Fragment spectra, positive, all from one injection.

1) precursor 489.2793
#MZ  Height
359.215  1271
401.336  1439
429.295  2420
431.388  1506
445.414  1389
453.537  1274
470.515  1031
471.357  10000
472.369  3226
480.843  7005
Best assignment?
Tentative composition C26H42NaO7+. A better scan would help confirm this. Much of the strong signal is not assigned to this ion. Elutes at 525 s.

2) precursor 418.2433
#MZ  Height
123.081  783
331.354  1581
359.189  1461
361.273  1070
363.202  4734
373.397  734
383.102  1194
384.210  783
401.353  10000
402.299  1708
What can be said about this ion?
Tentative composition C20H36NO8+. A better scan would help confirm this. Much of the strong signal is not assigned to this ion. Elutes at 410 s.

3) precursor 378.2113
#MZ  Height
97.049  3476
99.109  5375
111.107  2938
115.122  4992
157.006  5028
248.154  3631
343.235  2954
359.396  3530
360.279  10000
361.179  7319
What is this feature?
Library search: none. No confident formula. Fragments with one fitting formula: 115.122 C6H15N2+. Elutes at 648 s.

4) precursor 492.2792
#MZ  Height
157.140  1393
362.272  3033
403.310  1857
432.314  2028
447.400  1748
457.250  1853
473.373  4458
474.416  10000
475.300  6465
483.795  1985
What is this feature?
Composition C23H42NO10+; not identified further. A better scan would help confirm this. Elutes at 418 s.

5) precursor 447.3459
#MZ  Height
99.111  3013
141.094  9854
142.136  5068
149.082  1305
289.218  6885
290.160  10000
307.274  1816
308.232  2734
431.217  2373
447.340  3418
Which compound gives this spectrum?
Tentative composition C28H47O4+. A better scan would help confirm this. Much of the strong signal is not assigned to this ion. Elutes at 1004 s.

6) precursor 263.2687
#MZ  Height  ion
104.992  1268
109.101  508  C8H13+
123.080  611
132.138  10000  C7H18NO+
137.096  689
203.106  504
217.159  492
245.117  408
245.153  1067
245.226  593
What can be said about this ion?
Tentative composition C14H35N2O2+. Elutes at 406 s.

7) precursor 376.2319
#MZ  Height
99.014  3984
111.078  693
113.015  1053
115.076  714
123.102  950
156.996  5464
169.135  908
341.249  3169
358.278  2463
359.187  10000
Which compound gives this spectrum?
Tentative composition C18H34NO7+. A better scan would help confirm this. Much of the strong signal is not assigned to this ion. Elutes at 317 s.

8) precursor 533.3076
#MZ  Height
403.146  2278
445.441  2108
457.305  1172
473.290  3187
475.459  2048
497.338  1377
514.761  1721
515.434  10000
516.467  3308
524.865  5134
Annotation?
Tentative composition C28H46NaO8+. Much of the strong signal is not assigned to this ion. Elutes at 846 s.

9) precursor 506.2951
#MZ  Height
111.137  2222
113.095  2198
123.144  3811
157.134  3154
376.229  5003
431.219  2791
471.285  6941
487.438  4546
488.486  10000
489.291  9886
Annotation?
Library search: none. No confident formula. Fragments with one fitting formula: 157.134 C8H17N2O+. Elutes at 306 s.

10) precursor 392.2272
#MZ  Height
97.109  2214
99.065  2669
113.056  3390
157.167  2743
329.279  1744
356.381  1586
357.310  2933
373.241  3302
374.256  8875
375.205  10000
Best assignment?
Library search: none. No confident formula. Elutes at 339 s.

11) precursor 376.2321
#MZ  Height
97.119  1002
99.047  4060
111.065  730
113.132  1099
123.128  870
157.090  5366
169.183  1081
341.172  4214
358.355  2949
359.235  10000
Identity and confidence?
Tentative composition C18H34NO7+. A better scan would help confirm this. Much of the strong signal is not assigned to this ion. Elutes at 284 s.

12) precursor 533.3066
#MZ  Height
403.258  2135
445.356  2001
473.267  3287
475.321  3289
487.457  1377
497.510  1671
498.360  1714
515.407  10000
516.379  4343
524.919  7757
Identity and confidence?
Tentative composition C28H46NaO8+. A better scan would help confirm this. Much of the strong signal is not assigned to this ion. Elutes at 609 s.

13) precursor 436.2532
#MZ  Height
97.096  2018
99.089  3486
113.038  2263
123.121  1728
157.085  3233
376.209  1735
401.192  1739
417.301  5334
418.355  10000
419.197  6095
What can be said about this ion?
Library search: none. No confident formula. Fragments with one fitting formula: 113.038 C9H5+. Elutes at 318 s.

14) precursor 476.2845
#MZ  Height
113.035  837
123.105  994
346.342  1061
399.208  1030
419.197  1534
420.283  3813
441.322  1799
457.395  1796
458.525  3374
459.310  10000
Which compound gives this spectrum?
Tentative composition C23H42NO9+. A better scan would help confirm this. Much of the strong signal is not assigned to this ion. Elutes at 360 s.

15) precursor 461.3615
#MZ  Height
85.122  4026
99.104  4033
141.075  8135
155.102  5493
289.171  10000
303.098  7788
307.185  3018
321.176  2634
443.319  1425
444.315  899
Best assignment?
Tentative composition C29H49O4+. A better scan would help confirm this. Much of the strong signal is not assigned to this ion. Elutes at 990 s.

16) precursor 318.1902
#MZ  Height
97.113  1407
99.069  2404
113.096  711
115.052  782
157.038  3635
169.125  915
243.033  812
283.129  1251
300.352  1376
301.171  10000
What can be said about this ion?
Tentative composition C15H28NO6+. A better scan would help confirm this. Much of the strong signal is not assigned to this ion. Elutes at 503 s.

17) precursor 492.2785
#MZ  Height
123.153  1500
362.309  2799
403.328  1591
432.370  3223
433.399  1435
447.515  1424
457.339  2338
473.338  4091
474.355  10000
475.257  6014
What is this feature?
Tentative composition C23H42NO10+. A better scan would help confirm this. Elutes at 460 s.

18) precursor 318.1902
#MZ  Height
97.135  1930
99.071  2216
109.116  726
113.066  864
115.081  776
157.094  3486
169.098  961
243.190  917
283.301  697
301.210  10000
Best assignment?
Composition C15H28NO6+; not identified further. A better scan would help confirm this. Much of the strong signal is not assigned to this ion. Elutes at 459 s.

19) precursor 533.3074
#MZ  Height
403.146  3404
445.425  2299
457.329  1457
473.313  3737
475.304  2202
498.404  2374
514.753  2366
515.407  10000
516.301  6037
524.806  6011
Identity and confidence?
Tentative composition C25H45N2O10+. Another ion of the same compound would help confirm this. Elutes at 295 s.

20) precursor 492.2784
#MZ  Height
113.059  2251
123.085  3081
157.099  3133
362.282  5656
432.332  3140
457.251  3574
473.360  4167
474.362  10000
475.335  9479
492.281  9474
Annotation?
Tentative composition C23H42NO10+. A better scan would help confirm this. Much of the strong signal is not assigned to this ion. Elutes at 325 s.

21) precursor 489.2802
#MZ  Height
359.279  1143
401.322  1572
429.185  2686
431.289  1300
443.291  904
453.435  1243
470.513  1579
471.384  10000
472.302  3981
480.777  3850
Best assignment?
Tentative composition C26H42NaO7+. A better scan would help confirm this. Much of the strong signal is not assigned to this ion. Elutes at 435 s.

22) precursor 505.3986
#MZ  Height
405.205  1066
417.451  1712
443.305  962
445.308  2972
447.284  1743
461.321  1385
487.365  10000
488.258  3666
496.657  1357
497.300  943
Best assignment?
Tentative composition C30H53N2O4+. Elutes at 917 s.

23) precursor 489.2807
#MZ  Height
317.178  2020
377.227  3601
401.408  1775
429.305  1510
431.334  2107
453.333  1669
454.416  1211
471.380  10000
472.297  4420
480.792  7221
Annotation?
Tentative composition C26H42NaO7+. A better scan would help confirm this. Elutes at 674 s.

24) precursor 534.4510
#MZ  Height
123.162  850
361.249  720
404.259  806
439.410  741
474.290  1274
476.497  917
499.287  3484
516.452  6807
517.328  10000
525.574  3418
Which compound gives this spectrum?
Tentative composition C33H60NO4+. A better scan would help confirm this. Much of the strong signal is not assigned to this ion. Elutes at 948 s.

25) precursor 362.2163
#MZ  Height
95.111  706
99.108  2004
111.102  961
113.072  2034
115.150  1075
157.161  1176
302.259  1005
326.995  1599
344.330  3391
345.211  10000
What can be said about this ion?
Composition C17H32NO7+; not identified further. A better scan would help confirm this. Elutes at 458 s.

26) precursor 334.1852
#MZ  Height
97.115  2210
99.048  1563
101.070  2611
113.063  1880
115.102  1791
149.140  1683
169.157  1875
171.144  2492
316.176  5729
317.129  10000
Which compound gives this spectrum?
Tentative composition C15H28NO7+. A better scan would help confirm this. Elutes at 457 s.

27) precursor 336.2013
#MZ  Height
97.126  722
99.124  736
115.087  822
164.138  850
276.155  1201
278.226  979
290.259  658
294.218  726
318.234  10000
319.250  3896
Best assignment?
Tentative composition C15H30NO7+. Another ion of the same compound would help confirm this. Much of the strong signal is not assigned to this ion. Elutes at 319 s.

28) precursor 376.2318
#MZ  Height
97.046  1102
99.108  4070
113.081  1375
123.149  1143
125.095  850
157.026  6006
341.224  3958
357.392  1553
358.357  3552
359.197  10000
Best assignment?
Tentative composition C18H34NO7+. A better scan would help confirm this. Much of the strong signal is not assigned to this ion. Elutes at 498 s.

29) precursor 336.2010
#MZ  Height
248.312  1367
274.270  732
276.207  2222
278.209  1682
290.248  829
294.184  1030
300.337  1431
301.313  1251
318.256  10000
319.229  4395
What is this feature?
Tentative composition C15H30NO7+. Another ion of the same compound would help confirm this. Much of the strong signal is not assigned to this ion. Elutes at 561 s.

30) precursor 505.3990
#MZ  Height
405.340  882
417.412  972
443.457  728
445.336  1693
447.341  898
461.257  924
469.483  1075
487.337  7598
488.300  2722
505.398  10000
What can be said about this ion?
Tentative composition C30H53N2O4+. A better scan would help confirm this. Elutes at 999 s.

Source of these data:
Instrument: LTQ Velos ETD
This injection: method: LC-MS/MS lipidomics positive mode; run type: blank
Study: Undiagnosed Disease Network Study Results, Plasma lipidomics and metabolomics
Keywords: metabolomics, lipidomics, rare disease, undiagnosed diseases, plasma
